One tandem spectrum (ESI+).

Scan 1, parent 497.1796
123.044:8(C7H7O2+) 137.060:25(C8H9O2+) 149.060:12(C9H9O2+) 151.039:9(C8H7O3+) 153.018:7(C7H5O4+) 161.060:8(C10H9O2+) 163.039:100(C9H7O3+) 164.042:13 167.071:10(C9H11O3+) 177.054:17(C10H9O3+) 181.050:20(C9H9O4+) 183.081:8(C13H11O+) 211.075:14(C14H11O2+) 221.059:7(C15H9O2+) 271.097:39(C16H15O4+) 311.092:4 325.090:7(C15H17O8+)
-> Best ion formula, uncertain: C27H29O9+. A better scan would help confirm this. (p = 0.86). Observed at 8.9 min.

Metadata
The study covers: Bacteria, Fungi
Instrument: Q Exactive Plus
Study design: Thirty wood species were naturally inoculated, wetted and held at high humidity to study how wood extractive chemistry relates to microbial growth. Wood shavings and surface swab extracts were profiled by reverse phase LC-MS/MS.
Sample metadata: method: reverse phase LC-MS/MS, Q Exactive Plus; material: wood shavings extract
Project: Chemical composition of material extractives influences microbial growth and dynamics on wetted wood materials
